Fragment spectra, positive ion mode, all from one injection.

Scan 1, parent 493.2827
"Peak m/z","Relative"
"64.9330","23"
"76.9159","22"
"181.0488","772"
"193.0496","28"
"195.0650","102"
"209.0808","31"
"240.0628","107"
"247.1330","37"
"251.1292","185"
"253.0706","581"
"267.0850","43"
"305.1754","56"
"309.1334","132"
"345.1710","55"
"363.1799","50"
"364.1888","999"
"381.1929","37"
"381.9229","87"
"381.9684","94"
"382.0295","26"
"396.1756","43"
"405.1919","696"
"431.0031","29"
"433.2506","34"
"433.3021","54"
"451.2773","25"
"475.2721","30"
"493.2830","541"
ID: Formula candidates: C27H41O8+ (87% of fragment height). The first would be C27H40O8 as [M+H]+. If C27H41O8+: fragments: 405.1919 C22H29O7+, 363.1799 C20H27O6+, 345.1710 C20H25O5+, 309.1334 C16H21O6+, 305.1754 C18H25O4+, 267.0850 C13H15O6+, 253.0706 C12H13O6+, 251.1292 C14H19O4+, 195.0650 C10H11O4+, 181.0488 C9H9O4+. RT 5.3 min.

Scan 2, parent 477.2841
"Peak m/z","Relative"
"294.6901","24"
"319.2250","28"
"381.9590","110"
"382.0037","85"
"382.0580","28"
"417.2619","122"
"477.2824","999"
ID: Best ion formula, uncertain: C30H38NO4+. The selected precursor is its M+1 isotope peak. RT 5.3 min.

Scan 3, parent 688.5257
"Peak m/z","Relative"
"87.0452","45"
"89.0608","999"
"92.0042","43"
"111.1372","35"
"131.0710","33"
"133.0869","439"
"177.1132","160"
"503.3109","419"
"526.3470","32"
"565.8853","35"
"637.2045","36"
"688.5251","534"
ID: Likely formula C34H70O12 ([M+NH4]+, ion C34H74NO12+). RT 5.3 min.
Chance of each structure for C34H70O12 [M+NH4]+: 0.36 CCCCCCCCCCCCOCCOCCOCCOCCOCCOCCOCCOCCOCCOCCOCCO; 0.04 CCCCCCCCCCC(C)OCCOCCOCCOCCOCCOCCOCCOCCOCCOCCOCCO (in silico); 0.60 not listed
Peaks: 87.0452 = C4H7O2+; 89.0608 = C4H9O2+; 133.0869 = C6H13O3+; 177.1132 = C8H17O4+; 503.3109 = C22H47O12+ (loss of C12H27N); 688.5251 = precursor

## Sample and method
Sample origin: Amorphophallus paeoniifolius
MS platform: Q Exactive
Method: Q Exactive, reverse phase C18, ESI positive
Extract: ethyl acetate (100%)
Material: leaves
Dataset: sdiv ecometabolomics toydataset
Repository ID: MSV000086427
